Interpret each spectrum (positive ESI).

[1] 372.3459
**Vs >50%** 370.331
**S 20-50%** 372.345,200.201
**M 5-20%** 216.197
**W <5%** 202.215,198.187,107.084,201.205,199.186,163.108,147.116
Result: C22H46NO3+; most likely C22H46NO3 as [M]+. No structure assigned. tR 2.4 min.

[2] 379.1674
**Vs >50%** 202.122 [C13H16NO+ (loss of C6H11NO3S)],216.137 [C14H18NO+ (loss of C5H9NO3S)],188.107 [C12H14NO+ (loss of C7H13NO3S)]
**S 20-50%** 182.049,201.115,250.112 [C13H18N2OS+•]
**M 5-20%** 173.084,197.082,147.116 [C11H15+],217.139,189.110,203.125,194.049,174.091 [C11H12NO+],176.106 [C11H14NO+],133.030 [C5H9O2S+],172.076,187.099,171.089,266.280,159.118,260.123,134.043 [C4H8NO4+]
**W <5%** 173.112,171.161,217.083,130.053,271.107 [C15H15N2O3+ (loss of C4H12OS)],107.086 [C8H11+],145.103 [C8H17S+],317.201,91.053 [C7H7+],97.031,116.051,172.121,213.117
Result: C19H27N2O4S+; most likely C19H26N2O4S as [M+H]+. No structure assigned. This scan alone may not settle the call. Estimated probability 0.72. tR 2.4 min.

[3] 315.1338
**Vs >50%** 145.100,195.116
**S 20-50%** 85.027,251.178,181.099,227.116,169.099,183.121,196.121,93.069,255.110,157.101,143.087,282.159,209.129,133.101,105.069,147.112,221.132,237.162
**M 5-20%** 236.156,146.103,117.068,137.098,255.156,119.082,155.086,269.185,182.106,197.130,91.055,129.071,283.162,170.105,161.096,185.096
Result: Ion formula probably C17H19N2O4+. This scan alone may not settle the call. tR 2.4 min.

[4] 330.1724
**Vs >50%** 225.130 [C13H21OS+ (loss of C3H7NO3)]
**S 20-50%** 208.169 [C13H22NO+ (loss of C3H6O3S)]
**M 5-20%** 226.132,228.049,139.020 [C7H7OS+ (loss of C9H21NO3)],121.102,284.170,198.132,270.153,209.148,157.099,169.102,101.043,109.010 [C6H5S+],99.045,209.172,131.083,120.082,214.085,133.065 [C9H9O+ (loss of C7H19NO3S)],241.126 [C13H21O2S+ (loss of C3H7NO2)],147.117 [C11H15+ (loss of C5H13NO4S)],133.099 [C10H13+ (loss of C6H15NO4S)],134.059 [C8H8NO+ (loss of C8H20O3S)],156.091,171.113,195.118 [C12H19S+ (loss of C4H9NO4)],173.131 [C13H17+ (loss of C3H11NO4S)],107.079,163.101
**W <5%** 137.038,145.062,266.162,297.188,111.026 [C6H7S+],96.092
Result: Ion formula probably C16H28NO4S+. This scan alone may not settle the call. Estimated probability 0.75. tR 2.4 min.

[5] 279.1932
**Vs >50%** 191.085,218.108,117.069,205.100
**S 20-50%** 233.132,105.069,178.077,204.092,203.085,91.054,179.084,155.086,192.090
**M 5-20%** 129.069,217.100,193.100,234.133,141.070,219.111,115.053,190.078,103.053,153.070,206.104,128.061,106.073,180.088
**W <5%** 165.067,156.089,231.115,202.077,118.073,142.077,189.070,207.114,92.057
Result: Low-mass fragments fit 117.069 C9H9+, 105.069 C8H9+, 91.054 C7H7+. Commonly read as 91.054 (benzyl or tropylium), though other structures fit. tR 2.5 min.

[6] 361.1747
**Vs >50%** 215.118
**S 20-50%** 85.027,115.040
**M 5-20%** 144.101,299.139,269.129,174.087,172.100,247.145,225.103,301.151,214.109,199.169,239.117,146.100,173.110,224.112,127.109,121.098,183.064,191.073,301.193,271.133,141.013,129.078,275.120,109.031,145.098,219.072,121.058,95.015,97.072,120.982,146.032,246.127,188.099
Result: Mass differences fit C2H4O2 to 301.151, C6H10O4 to 215.118. tR 2.5 min.

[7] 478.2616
**Vs >50%** 353.248,126.021 [C2H8NO3S+],335.238 [C21H35OS+ (loss of C5H5NO4)],217.158 [C15H21O+]
**S 20-50%** 177.128,478.258 [C26H40NO5S+ precursor],175.111 [C12H15O+],161.096,199.147 [C15H19+],208.063 [C7H14NO4S+],189.126 [C13H17O+],145.101 [C11H13+],163.113,175.147 [C13H19+],211.146 [C16H19+],173.132 [C13H17+],135.116 [C10H15+],147.118,342.173 [C17H28NO4S+ (loss of C9H12O)],133.102,157.100 [C12H13+],229.157 [C16H21O+],354.248,185.130,105.069 [C8H9+]
**M 5-20%** 317.232 [C17H33O5+ (loss of C9H7NS)],161.131 [C12H17+],159.117,215.142 [C15H19O+],201.165,121.101 [C9H13+],171.116 [C13H15+],119.084 [C9H11+],95.085 [C7H11+],460.250 [C26H38NO4S+ (loss of H2O)],147.081
Result: C26H40NO5S+; most likely C26H39NO5S as [M+H]+. No structure assigned. Likely class: Steroids and steroid derivatives. Estimated probability 0.89. tR 2.5 min.
Candidates, with the chance of each: CC(CCC(=O)NCCS(=O)(=O)O)C1CCC2C3C=CC4=CC(=O)CCC4(C)C3CCC12C as [M+H]+ (in silico): 17% | CC(CCC(=O)NCCS(=O)(=O)O)C1CCC2C3C(O)CC4=CC(=O)CCC4(C)C3CCC12C as [M+H-H2O]+: 6% | something else: 77%

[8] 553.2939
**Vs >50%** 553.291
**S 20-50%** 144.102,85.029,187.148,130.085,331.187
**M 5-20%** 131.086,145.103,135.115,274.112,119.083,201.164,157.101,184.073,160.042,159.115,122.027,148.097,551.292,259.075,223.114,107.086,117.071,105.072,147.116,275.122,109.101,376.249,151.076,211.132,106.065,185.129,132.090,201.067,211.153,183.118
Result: Low-mass fragments fit 159.115 C12H15+, 157.101 C12H13+, 148.097 C6H14NO3+, 147.116 C11H15+, 135.115 C10H15+, 109.101 C8H13+, 107.086 C8H11+, 106.065 C7H8N+, 85.029 C4H5O2+. tR 2.5 min.

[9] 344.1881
**Vs >50%** 239.146 [C14H23OS+ (loss of C3H7NO3)]
**S 20-50%** 222.184 [C14H24NO+ (loss of C3H6O3S)]
**M 5-20%** 139.021 [C7H7OS+],240.195 [C14H26NO2+ (loss of C3H4O2S)],240.149,344.189 [C17H30NO4S+ precursor],111.024,179.142 [C12H19O+ (loss of C5H11NO3S)],119.085 [C9H11+],219.138 [C14H19O2+ (loss of C3H11NO2S)],280.170 [C16H26NOS+ (loss of CH2O2 + H2O)],223.176,107.087,105.070 [C8H9+],151.022,91.054 [C7H7+],284.167 [C15H26NO2S+ (loss of C2H4O2)]
**W <5%** 212.145 [C12H22NS+ (loss of C5H8O4)],95.084 [C7H11+],238.162 [C14H24NS+ (loss of C3H6O4)],241.143 [C13H21O4+ (loss of C4H9NS)],237.136,255.140 [C14H23O2S+ (loss of C3H7NO2)],258.149 [C13H24NO2S+ (loss of C4H6O2)],154.160,163.147,252.177,145.101,121.100,242.157,122.059,96.091,99.027,93.068,129.002,203.143
Result: Ion formula probably C17H30NO4S+. Estimated probability 0.57. tR 2.5 min.

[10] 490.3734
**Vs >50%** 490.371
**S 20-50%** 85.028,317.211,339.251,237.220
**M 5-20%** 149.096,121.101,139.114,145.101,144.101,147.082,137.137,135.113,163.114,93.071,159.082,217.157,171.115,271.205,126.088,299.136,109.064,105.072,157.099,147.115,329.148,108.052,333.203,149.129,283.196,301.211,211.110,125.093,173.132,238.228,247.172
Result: Ion formula probably C26H52NO7+. This scan alone may not settle the call. tR 2.6 min.

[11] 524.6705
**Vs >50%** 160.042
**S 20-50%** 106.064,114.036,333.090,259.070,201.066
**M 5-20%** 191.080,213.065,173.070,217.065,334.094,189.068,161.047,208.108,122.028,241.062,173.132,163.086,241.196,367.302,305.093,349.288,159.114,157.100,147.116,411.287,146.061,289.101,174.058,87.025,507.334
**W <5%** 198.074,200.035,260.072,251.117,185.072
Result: Low-mass fragments fit 173.132 C13H17+, 157.100 C12H13+, 147.116 C11H15+, 106.064 C7H8N+. tR 2.6 min.

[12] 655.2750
**Vs >50%** 655.276 [C36H39N4O8+ precursor]
**W <5%** 165.090 [C10H13O2+],596.258,197.080 [C10H13O4+],597.261,653.116,205.119 [C11H15N3O+•],221.157,341.124,596.206,536.391,652.349,167.107 [C10H15O2+],141.019,637.273,103.040,565.254,522.203,252.093,166.098 [C10H14O2+•],311.250,595.256 [C34H35N4O6+ (loss of C2H4O2)],285.092,377.146,259.174 [C11H23N4O3+],273.161 [C21H21+],392.218,523.221 [C32H31N2O5+ (loss of C4H8N2O3)],126.052,160.042,206.121,582.244 [C35H36NO7+ (loss of CH3N3O)],161.128 [C7H17N2O2+],165.124,221.084,339.186 [C12H27N4O7+]
Result: Ion formula probably C36H39N4O8+. This scan alone may not settle the call. Estimated probability 0.78. tR 2.6 min.

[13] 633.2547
**Vs >50%** 299.138 [C17H19N2O3+]
**S 20-50%** 633.251 [C33H37N4O9+ precursor],300.143
**M 5-20%** 429.164 [C22H25N2O7+],255.114 [C20H15+],455.310,285.120 [C13H19NO6+•],427.151 [C27H23O5+],165.095,301.145,457.318,283.107 [C16H15N2O3+],205.097,430.173 [C25H24N3O4+],515.217 [C30H31N2O6+ (loss of C3H6N2O3)],271.105 [C15H15N2O3+],327.134 [C18H19N2O4+],165.063,301.117 [C16H17N2O4+],217.098,399.161 [C19H27O9+],120.079,315.132 [C17H19N2O4+],298.120 [C21H16NO+],212.102 [C9H14N3O3+],268.118 [C13H18NO5+],323.180 [C13H27N2O7+],199.152,220.111 [C16H14N+],270.103,459.301,197.113 [C6H17N2O5+],286.131 [C19H16N3+],297.123 [C17H17N2O3+],215.075 [C6H15O8+],243.093 [C5H15N4O7+]
Result: Ion formula probably C33H37N4O9+. The call may need more than this one scan. Estimated probability 0.64. tR 2.7 min.

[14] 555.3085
**Vs >50%** 555.309 [C28H47N2O7S+ precursor],274.111 [C12H20NO4S+],130.050 [C5H8NO3+]
**S 20-50%** 130.086 [C6H12NO2+],144.102 [C7H14NO2+],191.178 [C14H23+],189.163 [C14H21+],133.101 [C10H13+],203.181 [C12H27S+],85.027 [C4H5O2+],119.086,333.205 [C20H29O4+]
**M 5-20%** 122.027 [C3H8NO2S+],93.071,233.190 [C16H25O+],95.085 [C7H11+],129.067,137.135,145.104,91.052,164.038,121.103,394.291 [C23H40NO4+ (loss of C5H7NO3S)],335.219 [C20H31O4+],148.098 [C9H12N2+•],231.174 [C16H23O+],173.130,378.262 [C22H36NO4+ (loss of C6H11NO3S)],195.119 [C12H19S+],175.148 [C13H19+],190.163,141.020,159.115 [C12H15+],504.316 [C28H44N2O6+•],105.068,242.137 [C12H20NO4+]
Result: Ion formula probably C28H47N2O7S+. This scan alone may not settle the call. Estimated probability 0.73. tR 2.7 min.

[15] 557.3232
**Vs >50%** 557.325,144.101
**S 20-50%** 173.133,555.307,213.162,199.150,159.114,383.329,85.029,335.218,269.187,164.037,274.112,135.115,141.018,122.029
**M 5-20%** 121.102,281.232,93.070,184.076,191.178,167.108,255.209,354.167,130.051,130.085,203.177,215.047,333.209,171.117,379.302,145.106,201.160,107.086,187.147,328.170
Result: Low-mass fragments fit 171.117 C13H15+, 144.101 C7H14NO2+, 141.018 C6H5O4+, 107.086 C8H11+, 93.070 C7H9+, 85.029 C4H5O2+. tR 2.7 min.

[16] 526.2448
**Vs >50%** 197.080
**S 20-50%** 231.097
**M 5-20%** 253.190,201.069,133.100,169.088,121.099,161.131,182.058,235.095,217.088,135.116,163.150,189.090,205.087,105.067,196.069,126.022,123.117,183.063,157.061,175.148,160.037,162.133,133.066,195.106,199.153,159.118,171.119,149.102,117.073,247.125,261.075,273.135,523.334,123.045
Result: Low-mass fragments fit 161.131 C12H17+, 135.116 C10H15+, 133.100 C10H13+, 123.117 C9H15+. tR 2.8 min.

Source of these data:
Source: Mus musculus
MS platform: impact
This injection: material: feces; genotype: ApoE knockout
Data set: ApoE-Knockout Mice Hypoxia Antibiotics
Accession: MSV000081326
